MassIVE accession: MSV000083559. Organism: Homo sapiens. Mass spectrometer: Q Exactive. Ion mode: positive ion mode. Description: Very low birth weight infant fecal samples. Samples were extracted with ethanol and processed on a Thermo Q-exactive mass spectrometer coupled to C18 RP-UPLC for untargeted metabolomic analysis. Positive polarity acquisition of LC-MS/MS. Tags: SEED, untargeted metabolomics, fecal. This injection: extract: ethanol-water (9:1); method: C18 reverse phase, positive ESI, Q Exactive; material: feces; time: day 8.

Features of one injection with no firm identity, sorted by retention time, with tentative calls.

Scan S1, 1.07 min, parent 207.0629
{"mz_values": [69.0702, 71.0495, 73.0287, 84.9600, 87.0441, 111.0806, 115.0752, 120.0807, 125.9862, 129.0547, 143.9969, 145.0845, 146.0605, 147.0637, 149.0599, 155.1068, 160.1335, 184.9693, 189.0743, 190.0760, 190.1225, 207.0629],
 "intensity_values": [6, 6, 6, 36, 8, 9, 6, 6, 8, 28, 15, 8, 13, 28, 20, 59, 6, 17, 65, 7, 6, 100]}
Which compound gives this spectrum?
Ion formula C9H12NaO4+; adduct and structure open. This ion alone may not settle the call.

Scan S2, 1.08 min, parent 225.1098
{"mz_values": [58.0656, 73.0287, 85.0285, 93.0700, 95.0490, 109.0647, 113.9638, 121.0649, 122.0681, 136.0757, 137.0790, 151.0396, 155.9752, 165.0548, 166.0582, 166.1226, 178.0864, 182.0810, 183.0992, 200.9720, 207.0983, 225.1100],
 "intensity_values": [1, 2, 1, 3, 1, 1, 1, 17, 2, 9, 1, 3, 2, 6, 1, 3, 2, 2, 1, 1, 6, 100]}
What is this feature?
Ion C10H18NaO4+, likely [M+Na]+ of C10H18O4; structure open.

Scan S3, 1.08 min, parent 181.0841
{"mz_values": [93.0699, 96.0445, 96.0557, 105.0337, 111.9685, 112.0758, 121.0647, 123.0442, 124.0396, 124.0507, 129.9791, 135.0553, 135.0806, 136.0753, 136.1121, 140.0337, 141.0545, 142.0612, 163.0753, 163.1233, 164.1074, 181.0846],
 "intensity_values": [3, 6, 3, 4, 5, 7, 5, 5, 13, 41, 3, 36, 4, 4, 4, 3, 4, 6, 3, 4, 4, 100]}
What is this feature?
Best ion formula, uncertain: C8H14NaO3+. This scan alone may not settle the call.

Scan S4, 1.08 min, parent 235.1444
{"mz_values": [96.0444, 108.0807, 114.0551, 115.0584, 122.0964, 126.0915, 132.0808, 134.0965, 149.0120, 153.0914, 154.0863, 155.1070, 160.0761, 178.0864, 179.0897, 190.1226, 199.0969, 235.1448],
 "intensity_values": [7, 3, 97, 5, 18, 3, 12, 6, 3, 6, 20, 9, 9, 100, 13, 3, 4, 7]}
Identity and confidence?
Best ion formula, uncertain: C13H19N2O2+.
Assigned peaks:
  m/z 96.0444 C5H6NO+ (loss of C8H13NO)
  m/z 114.0551 C5H8NO2+ (loss of C8H11N)
  m/z 122.0964 C8H12N+ (loss of C5H7NO2)
  m/z 132.0808 C9H10N+ (loss of C4H9NO2)
  m/z 134.0965 C9H12N+ (loss of C4H7NO2)
  m/z 153.0914 C9H13O2+ (loss of C4H6N2)
  m/z 154.0863 C8H12NO2+ (loss of C5H7N)
  m/z 155.1070 C9H15O2+ (loss of C4H4N2)
  m/z 160.0761 C10H10NO+ (loss of C3H9NO)
  m/z 178.0864 C10H12NO2+ (loss of C3H7N)
  m/z 235.1448 precursor

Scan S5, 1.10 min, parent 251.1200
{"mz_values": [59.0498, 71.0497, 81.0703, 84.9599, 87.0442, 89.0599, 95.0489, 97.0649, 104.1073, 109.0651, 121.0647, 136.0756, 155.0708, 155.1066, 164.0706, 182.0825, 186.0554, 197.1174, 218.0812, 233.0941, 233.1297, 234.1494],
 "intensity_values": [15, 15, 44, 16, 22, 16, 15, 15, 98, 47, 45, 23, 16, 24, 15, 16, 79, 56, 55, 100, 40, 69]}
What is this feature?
Small ions: 81.0703 C6H9+, 71.0497 C4H7O+, 59.0498 C3H7O+. No confident formula. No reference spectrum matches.

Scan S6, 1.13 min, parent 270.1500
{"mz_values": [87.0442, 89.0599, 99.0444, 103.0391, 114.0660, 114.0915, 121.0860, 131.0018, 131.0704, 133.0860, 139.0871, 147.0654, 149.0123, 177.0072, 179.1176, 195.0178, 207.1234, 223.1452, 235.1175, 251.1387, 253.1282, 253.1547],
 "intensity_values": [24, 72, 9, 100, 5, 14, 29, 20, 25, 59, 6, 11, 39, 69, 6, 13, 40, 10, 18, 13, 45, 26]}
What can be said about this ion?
Best ion formula, uncertain: C17H20NO2+. The call may need more than this one scan. Much of the strong signal is not assigned to this ion.

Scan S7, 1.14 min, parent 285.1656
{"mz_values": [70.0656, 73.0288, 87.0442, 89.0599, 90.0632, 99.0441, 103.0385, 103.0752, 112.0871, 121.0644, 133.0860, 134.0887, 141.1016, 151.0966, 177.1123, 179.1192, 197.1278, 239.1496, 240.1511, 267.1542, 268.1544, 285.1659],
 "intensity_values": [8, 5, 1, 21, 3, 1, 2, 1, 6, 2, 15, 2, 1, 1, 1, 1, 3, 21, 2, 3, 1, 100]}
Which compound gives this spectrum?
Mass differences fit H2O to 267.1542. Candidate ion formulas, none certain: C10H25N2O7+ (score 0.75, explains 76%). The first would be C10H24N2O7 as [M+H]+. Assuming C10H25N2O7+: fragments: 267.1542 C10H23N2O6+, 177.1123 C8H17O4+, 151.0966 C6H15O4+, 133.0860 C6H13O3+, 121.0644 C8H9O+, 103.0385 C4H7O3+, 89.0599 C4H9O2+, 73.0288 C3H5O2+, 70.0656 C4H8N+. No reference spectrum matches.

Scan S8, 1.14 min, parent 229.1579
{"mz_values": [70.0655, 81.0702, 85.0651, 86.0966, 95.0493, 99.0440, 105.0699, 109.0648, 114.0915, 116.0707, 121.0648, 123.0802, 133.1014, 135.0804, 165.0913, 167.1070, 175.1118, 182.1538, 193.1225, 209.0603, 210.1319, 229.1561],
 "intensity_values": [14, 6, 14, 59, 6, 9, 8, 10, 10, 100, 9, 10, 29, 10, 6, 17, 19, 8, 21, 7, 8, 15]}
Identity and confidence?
Small ions: 133.1014 C10H13+, 105.0699 C8H9+, 81.0702 C6H9+. No confident formula. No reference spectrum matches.

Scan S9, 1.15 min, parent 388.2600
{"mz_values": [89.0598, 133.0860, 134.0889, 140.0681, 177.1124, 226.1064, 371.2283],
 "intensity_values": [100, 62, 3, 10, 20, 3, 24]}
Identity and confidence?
Small ions: 89.0598 C4H9O2+. Candidate ion formulas, none certain: C20H39NO4P+ (score 0.20, explains 62%). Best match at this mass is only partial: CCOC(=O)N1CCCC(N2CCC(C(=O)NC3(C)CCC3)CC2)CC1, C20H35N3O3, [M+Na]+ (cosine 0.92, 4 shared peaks).

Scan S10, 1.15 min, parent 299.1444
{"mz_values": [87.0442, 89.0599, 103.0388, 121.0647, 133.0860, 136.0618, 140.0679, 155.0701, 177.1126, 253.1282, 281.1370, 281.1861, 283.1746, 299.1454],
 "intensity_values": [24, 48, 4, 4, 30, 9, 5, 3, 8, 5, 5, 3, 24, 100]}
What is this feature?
Small ions: 103.0388 C4H7O3+, 89.0599 C4H9O2+, 87.0442 C4H7O2+. No confident formula. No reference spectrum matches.

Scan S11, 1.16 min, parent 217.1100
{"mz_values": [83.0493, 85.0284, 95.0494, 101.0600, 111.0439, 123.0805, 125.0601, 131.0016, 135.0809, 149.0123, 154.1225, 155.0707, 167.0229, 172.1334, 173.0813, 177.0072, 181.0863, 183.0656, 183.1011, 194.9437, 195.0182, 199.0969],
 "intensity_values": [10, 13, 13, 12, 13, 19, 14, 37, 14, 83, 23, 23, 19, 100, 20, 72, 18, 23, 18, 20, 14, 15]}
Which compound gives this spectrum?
No confident formula. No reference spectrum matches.

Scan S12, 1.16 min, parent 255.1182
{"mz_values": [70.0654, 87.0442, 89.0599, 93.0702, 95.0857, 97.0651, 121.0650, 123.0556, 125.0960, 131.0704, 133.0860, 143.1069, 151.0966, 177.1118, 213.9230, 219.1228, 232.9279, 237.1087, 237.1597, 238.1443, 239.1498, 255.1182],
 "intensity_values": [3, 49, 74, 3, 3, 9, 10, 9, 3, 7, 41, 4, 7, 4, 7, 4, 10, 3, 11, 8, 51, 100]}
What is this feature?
Small ions: 89.0599 C4H9O2+, 87.0442 C4H7O2+. No confident formula. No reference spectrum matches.

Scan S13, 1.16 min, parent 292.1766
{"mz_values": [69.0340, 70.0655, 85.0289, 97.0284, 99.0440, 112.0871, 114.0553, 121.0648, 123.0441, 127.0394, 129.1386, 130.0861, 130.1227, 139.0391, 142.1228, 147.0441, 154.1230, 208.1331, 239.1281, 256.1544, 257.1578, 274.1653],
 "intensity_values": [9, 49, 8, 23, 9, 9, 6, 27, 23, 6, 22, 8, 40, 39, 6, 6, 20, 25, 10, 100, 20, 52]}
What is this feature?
Ion C13H26NO6+, likely [M+H]+ of C13H25NO6; structure open. Likely class: Organooxygen compounds.
Assigned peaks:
  m/z 69.0340 C4H5O+
  m/z 70.0655 C4H8N+
  m/z 85.0289 C4H5O2+
  m/z 97.0284 C5H5O2+ (loss of C8H21NO4)
  m/z 99.0440 C5H7O2+ (loss of C8H19NO4)
  m/z 114.0553 C5H8NO2+ (loss of C8H18O4)
  m/z 121.0648 C8H9O+ (loss of C5H17NO5)
  m/z 123.0441 C7H7O2+ (loss of C6H19NO4)
  m/z 127.0394 C6H7O3+ (loss of C7H19NO3)
  m/z 130.0861 C6H12NO2+ (loss of C7H14O4)
  m/z 130.1227 C7H16NO+ (loss of C6H10O5)
  m/z 139.0391 C7H7O3+ (loss of C6H19NO3)
  m/z 142.1228 C8H16NO+ (loss of C5H10O5)
  m/z 147.0441 C9H7O2+ (loss of C4H19NO4)
  m/z 154.1230 C9H16NO+ (loss of C4H10O5)
  m/z 208.1331 C12H18NO2+ (loss of CH8O4)
  m/z 239.1281 C13H19O4+ (loss of 2 H2O + NH3)
  m/z 256.1544 C13H22NO4+ (loss of 2 H2O)
  m/z 274.1653 C13H24NO5+ (loss of H2O)

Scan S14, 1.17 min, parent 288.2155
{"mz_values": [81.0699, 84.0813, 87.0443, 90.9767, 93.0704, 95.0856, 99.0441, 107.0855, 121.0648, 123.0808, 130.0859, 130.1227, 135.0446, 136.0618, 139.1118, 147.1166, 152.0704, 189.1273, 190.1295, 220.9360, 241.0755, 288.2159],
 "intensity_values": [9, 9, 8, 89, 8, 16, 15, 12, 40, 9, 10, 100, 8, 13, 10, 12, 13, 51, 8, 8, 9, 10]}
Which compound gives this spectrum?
Best ion formula, uncertain: C15H30NO4+. This scan alone may not settle the call.
Assigned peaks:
  m/z 81.0699 C6H9+
  m/z 84.0813 C5H10N+
  m/z 87.0443 C4H7O2+
  m/z 93.0704 C7H9+ (loss of C8H21NO4)
  m/z 95.0856 C7H11+ (loss of C8H19NO4)
  m/z 99.0441 C5H7O2+ (loss of C10H23NO2)
  m/z 107.0855 C8H11+ (loss of C7H19NO4)
  m/z 121.0648 C8H9O+ (loss of C7H21NO3)
  m/z 123.0808 C8H11O+ (loss of C7H19NO3)
  m/z 130.0859 C6H12NO2+ (loss of C9H18O2)
  m/z 130.1227 C7H16NO+ (loss of C8H14O3)
  m/z 135.0446 C8H7O2+ (loss of C7H23NO2)
  m/z 139.1118 C9H15O+ (loss of C6H15NO3)
  m/z 147.1166 C11H15+ (loss of C4H15NO4)
  m/z 152.0704 C8H10NO2+ (loss of C7H20O2)
  m/z 189.1273 C13H17O+ (loss of C2H13NO3)
  m/z 288.2159 precursor

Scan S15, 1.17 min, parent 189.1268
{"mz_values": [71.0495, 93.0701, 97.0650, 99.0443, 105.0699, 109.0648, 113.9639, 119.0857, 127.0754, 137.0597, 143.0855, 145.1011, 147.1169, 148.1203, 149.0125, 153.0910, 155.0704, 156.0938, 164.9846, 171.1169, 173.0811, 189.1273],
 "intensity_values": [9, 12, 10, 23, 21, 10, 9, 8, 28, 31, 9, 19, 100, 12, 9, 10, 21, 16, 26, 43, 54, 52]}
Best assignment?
Best ion formula, uncertain: C13H17O+.
Assigned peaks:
  m/z 71.0495 C4H7O+ (loss of C9H10)
  m/z 93.0701 C7H9+ (loss of C6H8O)
  m/z 97.0650 C6H9O+ (loss of C7H8)
  m/z 105.0699 C8H9+ (loss of C5H8O)
  m/z 109.0648 C7H9O+ (loss of C6H8)
  m/z 119.0857 C9H11+ (loss of C4H6O)
  m/z 143.0855 C11H11+ (loss of C2H6O)
  m/z 145.1011 C11H13+ (loss of C2H4O)
  m/z 147.1169 C11H15+ (loss of C2H2O)
  m/z 156.0938 C12H12+•
  m/z 171.1169 C13H15+ (loss of H2O)
  m/z 189.1273 precursor

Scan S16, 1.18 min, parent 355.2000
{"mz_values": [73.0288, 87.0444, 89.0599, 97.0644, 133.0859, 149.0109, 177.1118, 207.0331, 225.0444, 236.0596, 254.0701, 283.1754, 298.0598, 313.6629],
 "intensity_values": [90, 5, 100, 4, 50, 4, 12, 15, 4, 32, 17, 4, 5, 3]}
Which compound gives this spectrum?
Small ions: 89.0599 C4H9O2+, 73.0288 C3H5O2+. No confident formula. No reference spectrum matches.

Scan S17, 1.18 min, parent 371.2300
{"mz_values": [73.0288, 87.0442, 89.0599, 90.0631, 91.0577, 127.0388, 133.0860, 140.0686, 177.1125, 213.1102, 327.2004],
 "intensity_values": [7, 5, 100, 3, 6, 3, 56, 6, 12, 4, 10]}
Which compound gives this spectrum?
Likely Octaethylene glycol, OCCOCCOCCOCCOCCOCCOCCOCCO (C16H34O9, [M+H]+). Likely class: Organooxygen compounds.
Ranked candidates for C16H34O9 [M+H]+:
  90% Octaethylene glycol, OCCOCCOCCOCCOCCOCCOCCOCCO
  10% none of these
Assigned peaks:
  m/z 73.0288 C3H5O2+
  m/z 87.0442 C4H7O2+
  m/z 89.0599 C4H9O2+
  m/z 133.0860 C6H13O3+
  m/z 177.1125 C8H17O4+ (loss of C8H18O5)
  m/z 327.2004 C14H31O8+ (loss of C2H4O)

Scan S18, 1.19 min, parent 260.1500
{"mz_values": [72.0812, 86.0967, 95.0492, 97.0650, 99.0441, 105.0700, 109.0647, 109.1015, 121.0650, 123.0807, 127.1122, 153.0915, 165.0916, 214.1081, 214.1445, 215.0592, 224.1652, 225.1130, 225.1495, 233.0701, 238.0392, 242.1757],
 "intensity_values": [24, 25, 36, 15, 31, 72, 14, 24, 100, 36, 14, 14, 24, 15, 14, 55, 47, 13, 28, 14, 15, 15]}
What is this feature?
Best ion formula, uncertain: C12H22NO5+.
Assigned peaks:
  m/z 72.0812 C4H10N+ (loss of C8H12O5)
  m/z 86.0967 C5H12N+ (loss of C7H10O5)
  m/z 95.0492 C6H7O+ (loss of C6H15NO4)
  m/z 97.0650 C6H9O+ (loss of C6H13NO4)
  m/z 99.0441 C5H7O2+ (loss of C7H15NO3)
  m/z 105.0700 C8H9+ (loss of C4H13NO5)
  m/z 109.0647 C7H9O+ (loss of C5H13NO4)
  m/z 109.1015 C8H13+ (loss of C4H9NO5)
  m/z 121.0650 C8H9O+ (loss of C4H13NO4)
  m/z 123.0807 C8H11O+ (loss of C4H11NO4)
  m/z 127.1122 C8H15O+ (loss of C4H7NO4)
  m/z 153.0915 C9H13O2+ (loss of C3H9NO3)
  m/z 165.0916 C10H13O2+ (loss of C2H9NO3)
  m/z 214.1081 C10H16NO4+ (loss of C2H6O)
  m/z 214.1445 C11H20NO3+ (loss of CH2O2)
  m/z 225.1130 C12H17O4+ (loss of H2O + NH3)

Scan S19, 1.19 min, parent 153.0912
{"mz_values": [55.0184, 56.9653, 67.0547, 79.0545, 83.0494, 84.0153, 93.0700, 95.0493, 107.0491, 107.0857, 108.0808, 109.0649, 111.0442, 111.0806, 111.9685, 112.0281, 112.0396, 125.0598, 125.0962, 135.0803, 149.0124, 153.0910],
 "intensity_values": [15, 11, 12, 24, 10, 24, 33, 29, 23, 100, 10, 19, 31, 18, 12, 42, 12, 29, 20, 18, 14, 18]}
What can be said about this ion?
Ion C9H13O2+, likely [M+H]+ of C9H12O2; structure open.
Assigned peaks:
  m/z 55.0184 C3H3O+ (loss of C6H10O)
  m/z 67.0547 C5H7+ (loss of C4H6O2)
  m/z 79.0545 C6H7+ (loss of C3H6O2)
  m/z 83.0494 C5H7O+ (loss of C4H6O)
  m/z 93.0700 C7H9+ (loss of C2H4O2)
  m/z 95.0493 C6H7O+ (loss of C3H6O)
  m/z 107.0491 C7H7O+ (loss of C2H6O)
  m/z 107.0857 C8H11+ (loss of CH2O2)
  m/z 109.0649 C7H9O+ (loss of C2H4O)
  m/z 111.0442 C6H7O2+ (loss of C3H6)
  m/z 111.0806 C7H11O+ (loss of C2H2O)
  m/z 125.0598 C7H9O2+ (loss of C2H4)
  m/z 125.0962 C8H13O+ (loss of CO)
  m/z 135.0803 C9H11O+ (loss of H2O)
  m/z 153.0910 precursor

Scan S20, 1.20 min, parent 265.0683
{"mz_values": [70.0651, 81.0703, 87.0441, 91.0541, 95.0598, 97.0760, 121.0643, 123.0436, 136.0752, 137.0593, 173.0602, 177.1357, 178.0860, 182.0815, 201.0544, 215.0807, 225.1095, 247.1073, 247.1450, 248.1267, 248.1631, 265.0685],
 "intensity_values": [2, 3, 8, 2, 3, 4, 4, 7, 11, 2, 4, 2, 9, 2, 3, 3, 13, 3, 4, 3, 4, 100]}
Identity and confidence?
Small ions: 97.0760 C5H9N2+, 95.0598 C5H7N2+, 91.0541 C7H7+, 87.0441 C4H7O2+, 81.0703 C6H9+, 70.0651 C4H8N+. No confident formula. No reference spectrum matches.

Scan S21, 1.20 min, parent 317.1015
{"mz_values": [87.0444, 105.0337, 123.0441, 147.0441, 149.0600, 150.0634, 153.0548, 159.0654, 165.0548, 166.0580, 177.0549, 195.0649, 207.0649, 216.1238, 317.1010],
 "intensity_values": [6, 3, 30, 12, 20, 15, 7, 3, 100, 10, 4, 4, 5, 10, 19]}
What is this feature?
Ion C17H17O6+, likely [M+H]+ of C17H16O6; structure open.
Assigned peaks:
  m/z 87.0444 C4H7O2+
  m/z 123.0441 C7H7O2+ (loss of C10H10O4)
  m/z 147.0441 C9H7O2+ (loss of C8H10O4)
  m/z 149.0600 C9H9O2+ (loss of C8H8O4)
  m/z 153.0548 C8H9O3+ (loss of C9H8O3)
  m/z 165.0548 C9H9O3+ (loss of C8H8O3)
  m/z 207.0649 C11H11O4+ (loss of C6H6O2)
  m/z 317.1010 precursor

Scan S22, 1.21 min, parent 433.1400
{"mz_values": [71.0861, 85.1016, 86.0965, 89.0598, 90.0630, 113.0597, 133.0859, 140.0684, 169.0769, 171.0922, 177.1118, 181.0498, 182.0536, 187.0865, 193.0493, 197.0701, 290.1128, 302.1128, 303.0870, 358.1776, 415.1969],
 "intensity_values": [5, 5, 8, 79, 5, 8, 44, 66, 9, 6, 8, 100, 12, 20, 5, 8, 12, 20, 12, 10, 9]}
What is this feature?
Small ions: 89.0598 C4H9O2+, 86.0965 C5H12N+, 85.1016 C6H13+, 71.0861 C5H11+. No confident formula. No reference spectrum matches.
